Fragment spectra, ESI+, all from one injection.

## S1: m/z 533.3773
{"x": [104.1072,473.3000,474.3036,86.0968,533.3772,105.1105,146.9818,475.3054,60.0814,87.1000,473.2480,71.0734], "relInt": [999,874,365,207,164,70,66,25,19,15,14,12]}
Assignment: Likely the lipid LPC O-18:0 (C26H56NO6P, [M+Na]+). The selected precursor is its M+1 isotope peak. Confidence 0.78. Observed at 24.3 min.

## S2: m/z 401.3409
{"x": [401.3411,383.3296,365.3199,95.0860,81.0704,175.1121,341.2362,109.1012,57.0703,159.1168,282.1675,359.2472,177.1270,83.0858], "relInt": [999,103,58,50,45,41,37,34,27,26,23,21,19,18], "label": ["precursor","","C27H41+ (2 H2O lost)","C7H11+","C6H9+","C12H15O+","","C8H13+","C4H9+","C12H15+","","","C12H17O+","C6H11+"]}
Assignment: Ion formula C27H45O2+; adduct and structure open. Class: Steroids and steroid derivatives. Confidence 1.00. Observed at 25.5 min.

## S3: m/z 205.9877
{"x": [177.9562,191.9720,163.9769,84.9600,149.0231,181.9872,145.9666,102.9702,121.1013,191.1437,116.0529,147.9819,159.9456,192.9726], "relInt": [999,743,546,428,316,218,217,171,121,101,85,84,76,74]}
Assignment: Reads as inorganic or metal-containing ion. Confidence 0.80. Observed at 25.2 min.

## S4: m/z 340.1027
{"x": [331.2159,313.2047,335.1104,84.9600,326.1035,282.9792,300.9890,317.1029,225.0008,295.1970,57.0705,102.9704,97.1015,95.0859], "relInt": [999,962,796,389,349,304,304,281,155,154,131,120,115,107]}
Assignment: Ion formula probably C15H18NO8+. This spectrum alone may not be enough to confirm it. Much of the strong signal is not assigned to this ion. Observed at 25.0 min.

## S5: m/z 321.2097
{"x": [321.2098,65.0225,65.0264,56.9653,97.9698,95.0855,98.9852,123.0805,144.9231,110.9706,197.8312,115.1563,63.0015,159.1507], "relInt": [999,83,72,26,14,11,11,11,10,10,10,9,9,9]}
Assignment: Low-mass fragments fit 95.0855 C7H11+. Observed at 24.4 min.

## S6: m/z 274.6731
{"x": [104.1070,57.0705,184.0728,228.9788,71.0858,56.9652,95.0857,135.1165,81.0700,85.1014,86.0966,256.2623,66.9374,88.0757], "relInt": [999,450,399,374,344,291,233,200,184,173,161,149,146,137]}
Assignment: Low-mass fragments fit 71.0858 C5H11+, 57.0705 C4H9+. Observed at 24.4 min.

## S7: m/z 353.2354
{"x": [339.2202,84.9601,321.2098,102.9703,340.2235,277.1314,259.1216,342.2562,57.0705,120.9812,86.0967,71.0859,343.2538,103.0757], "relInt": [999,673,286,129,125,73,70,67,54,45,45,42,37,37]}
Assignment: Precursor loses CH4O to 321.2098. Low-mass fragments fit 57.0705 C4H9+. Observed at 24.4 min.

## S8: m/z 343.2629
{"x": [343.2630,333.2488,311.2369,161.1318,121.1013,109.1015,71.0860,81.0702,119.0858,133.1011,147.1167,57.0705,293.2265,332.2190], "relInt": [999,411,228,131,123,119,118,107,100,98,95,94,93,93], "label": ["precursor","","C22H31O+ (CH4O lost)","C12H17+","C9H13+","C8H13+","C5H11+","C6H9+","C9H11+","C10H13+","C11H15+","C4H9+","C22H29+ (CH6O2 lost)",""]}
Assignment: Ion formula probably C23H35O2+. Confidence 0.53. Observed at 24.6 min.

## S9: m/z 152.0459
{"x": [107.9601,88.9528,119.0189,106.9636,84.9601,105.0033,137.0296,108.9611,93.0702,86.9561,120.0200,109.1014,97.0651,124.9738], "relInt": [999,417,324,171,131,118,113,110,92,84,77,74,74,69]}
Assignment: Low-mass fragments fit 97.0651 C6H9O+. Observed at 25.3 min.

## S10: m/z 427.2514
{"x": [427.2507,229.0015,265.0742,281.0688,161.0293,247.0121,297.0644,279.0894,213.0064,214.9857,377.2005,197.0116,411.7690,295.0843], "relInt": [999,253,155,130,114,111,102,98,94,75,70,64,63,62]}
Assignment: Unassigned. Observed at 24.4 min.

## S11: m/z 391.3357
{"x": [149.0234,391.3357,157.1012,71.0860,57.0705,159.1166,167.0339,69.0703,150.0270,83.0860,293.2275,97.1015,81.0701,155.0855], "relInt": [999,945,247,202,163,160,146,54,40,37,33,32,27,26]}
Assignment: Ion formula C29H43+; adduct and structure open. Another ion of the same compound would help confirm this. Observed at 25.4 min.

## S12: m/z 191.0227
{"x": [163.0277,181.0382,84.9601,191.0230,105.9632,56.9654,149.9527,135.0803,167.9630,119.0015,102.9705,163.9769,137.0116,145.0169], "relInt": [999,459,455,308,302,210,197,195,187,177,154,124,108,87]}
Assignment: Probably not a sample metabolite as such: calcium adduct ion, CaC5H11O5+. Confidence 0.67. Observed at 24.6 min.

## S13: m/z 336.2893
{"x": [121.1012,81.0703,95.0858,93.0701,67.0547,135.1167,107.0857,119.0856,109.1013,69.0703,105.0700,133.1011,147.1167,131.0852], "relInt": [999,975,936,676,664,590,583,505,433,427,384,380,378,341], "label": ["C9H13+","C6H9+","C7H11+","C7H9+","C5H7+","C10H15+","C8H11+","C9H11+","C8H13+","C5H9+","C8H9+","C10H13+","C11H15+","C10H11+"]}
Assignment: A weak lead: FA 20:4 methyl ester, C21H34O2, [M+NH4]+. Confidence 0.52. Observed at 24.7 min.

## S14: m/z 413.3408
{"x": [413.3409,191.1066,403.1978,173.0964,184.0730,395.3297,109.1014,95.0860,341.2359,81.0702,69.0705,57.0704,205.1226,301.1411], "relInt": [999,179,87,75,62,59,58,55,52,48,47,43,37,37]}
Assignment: Low-mass fragments fit 109.1014 C8H13+, 95.0860 C7H11+, 81.0702 C6H9+, 69.0705 C5H9+, 57.0704 C4H9+. Observed at 25.2 min.

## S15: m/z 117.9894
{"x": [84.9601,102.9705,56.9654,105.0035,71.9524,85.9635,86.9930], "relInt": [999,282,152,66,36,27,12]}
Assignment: Reads as inorganic or metal-containing ion. Confidence 0.80. Observed at 24.7 min.

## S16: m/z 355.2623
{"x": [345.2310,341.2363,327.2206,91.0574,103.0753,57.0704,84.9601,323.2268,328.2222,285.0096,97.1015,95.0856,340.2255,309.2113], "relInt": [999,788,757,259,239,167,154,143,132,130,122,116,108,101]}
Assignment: Low-mass fragments fit 103.0753 C5H11O2+, 97.1015 C7H13+, 95.0856 C7H11+, 57.0704 C4H9+. Observed at 24.6 min.

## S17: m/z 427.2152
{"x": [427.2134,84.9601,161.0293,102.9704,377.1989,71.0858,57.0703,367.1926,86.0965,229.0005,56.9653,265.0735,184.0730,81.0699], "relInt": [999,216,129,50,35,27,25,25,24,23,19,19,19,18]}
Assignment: Low-mass fragments fit 86.0965 C5H12N+, 81.0699 C6H9+, 71.0858 C5H11+, 57.0703 C4H9+. Observed at 24.6 min.

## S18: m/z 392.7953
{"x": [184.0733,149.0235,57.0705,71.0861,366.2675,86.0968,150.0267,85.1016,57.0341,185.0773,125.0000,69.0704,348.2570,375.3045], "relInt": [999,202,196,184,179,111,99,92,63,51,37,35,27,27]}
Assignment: Low-mass fragments fit 86.0968 C5H12N+, 85.1016 C6H13+, 71.0861 C5H11+, 57.0705 C4H9+, 57.0341 C3H5O+. Observed at 24.4 min.

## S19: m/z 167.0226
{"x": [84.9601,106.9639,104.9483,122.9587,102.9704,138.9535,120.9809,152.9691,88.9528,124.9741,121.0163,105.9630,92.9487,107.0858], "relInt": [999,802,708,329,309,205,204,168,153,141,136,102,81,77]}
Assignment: Reads as inorganic or metal-containing ion. Confidence 0.80. Observed at 25.0 min.

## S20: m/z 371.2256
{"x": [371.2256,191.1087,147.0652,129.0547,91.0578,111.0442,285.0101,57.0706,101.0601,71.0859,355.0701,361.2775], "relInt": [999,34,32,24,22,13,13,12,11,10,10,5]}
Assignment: Probably not a sample metabolite as such: magnesium adduct ion, MgC16H36O6Na+. Confidence 0.95. Observed at 24.5 min.

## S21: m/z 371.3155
{"x": [147.0652,129.0547,91.0578,111.0442,101.0600,71.0860,57.0704,355.0711,285.0101], "relInt": [999,926,393,384,276,274,233,211,210], "label": ["C6H11O4+","C6H9O3+","","C6H7O2+","C5H9O2+","C5H11+","C4H9+ (*CCCC)","",""]}
Assignment: [M+H]+ of C22H42O4, probably Di(2-ethylhexyl) adipate, CCCCC(CC)COC(=O)CCCCC(=O)OCC(CC)CCCC. Confidence 0.72. Observed at 24.6 min.
Structure candidates for C22H42O4 [M+H]+, most likely first: Di(2-ethylhexyl) adipate, CCCCC(CC)COC(=O)CCCCC(=O)OCC(CC)CCCC (0.72); Dioctyl adipate, CCCCCCCCOC(=O)CCCCC(=O)OCCCCCCCC (0.07); not listed (0.21)

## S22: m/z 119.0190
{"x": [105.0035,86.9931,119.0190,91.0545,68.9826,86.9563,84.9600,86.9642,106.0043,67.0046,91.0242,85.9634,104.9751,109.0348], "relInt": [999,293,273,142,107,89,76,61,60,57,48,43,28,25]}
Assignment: Probably not a sample metabolite as such: magnesium adduct ion, MgC2H7O4+. Confidence 0.97. Observed at 25.2 min.

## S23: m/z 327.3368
{"x": [310.3104,313.2049,97.1014,293.2837,275.2733,83.0860,62.0605,111.1169,57.0704,95.0859,69.0703,314.2070,135.1166,295.1948], "relInt": [999,679,257,251,217,217,195,173,161,154,145,140,139,121], "label": ["C20H40NO+ (NH3 lost)","","C7H13+","","","C6H11+","C2H8NO+","C8H15+","C4H9+","C7H11+","C5H9+","","C10H15+",""]}
Assignment: Ion formula probably C20H43N2O+. Confidence 0.59. Observed at 24.4 min.

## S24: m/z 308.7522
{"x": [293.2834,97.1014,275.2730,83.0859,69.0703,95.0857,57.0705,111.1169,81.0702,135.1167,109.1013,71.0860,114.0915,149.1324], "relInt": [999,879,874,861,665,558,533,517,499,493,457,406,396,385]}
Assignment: Low-mass fragments fit 97.1014 C7H13+, 95.0857 C7H11+, 83.0859 C6H11+, 81.0702 C6H9+, 71.0860 C5H11+, 69.0703 C5H9+, 57.0705 C4H9+. Observed at 24.5 min.

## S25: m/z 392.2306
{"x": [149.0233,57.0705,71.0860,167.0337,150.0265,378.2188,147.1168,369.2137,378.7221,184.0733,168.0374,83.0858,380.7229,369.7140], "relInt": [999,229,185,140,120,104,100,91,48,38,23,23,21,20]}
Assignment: Low-mass fragments fit 147.1168 C11H15+, 71.0860 C5H11+, 57.0705 C4H9+. Observed at 24.8 min.

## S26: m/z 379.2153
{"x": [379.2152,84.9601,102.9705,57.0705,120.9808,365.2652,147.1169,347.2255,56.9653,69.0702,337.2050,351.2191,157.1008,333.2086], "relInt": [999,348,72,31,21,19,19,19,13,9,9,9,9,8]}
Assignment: Low-mass fragments fit 147.1169 C11H15+, 57.0705 C4H9+. Observed at 24.9 min.

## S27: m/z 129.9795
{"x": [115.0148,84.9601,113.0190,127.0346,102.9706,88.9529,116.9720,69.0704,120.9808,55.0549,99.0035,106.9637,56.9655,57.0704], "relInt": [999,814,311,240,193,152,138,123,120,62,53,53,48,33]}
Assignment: Not annotated. Observed at 25.5 min.

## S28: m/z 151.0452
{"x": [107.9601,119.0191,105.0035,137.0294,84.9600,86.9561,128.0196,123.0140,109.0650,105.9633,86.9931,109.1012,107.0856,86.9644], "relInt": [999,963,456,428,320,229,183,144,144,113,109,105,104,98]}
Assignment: Precursor loses C2H4 to 123.0140, CH4O to 119.0191, C2H6O to 105.0035. Observed at 24.4 min.

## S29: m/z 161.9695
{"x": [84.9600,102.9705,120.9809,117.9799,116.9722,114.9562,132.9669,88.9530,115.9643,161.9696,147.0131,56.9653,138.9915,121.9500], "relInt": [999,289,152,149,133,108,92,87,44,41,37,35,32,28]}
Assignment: Reads as inorganic or metal-containing ion. Confidence 0.80. Observed at 24.4 min.

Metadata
Organism or sample type: Pavona decussata
Mass spectrometer: ThermoTM Q-ExactiveTM mass spectrometer
Preparation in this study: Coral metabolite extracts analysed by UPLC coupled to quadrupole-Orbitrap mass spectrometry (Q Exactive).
Run details: material: coral
Study: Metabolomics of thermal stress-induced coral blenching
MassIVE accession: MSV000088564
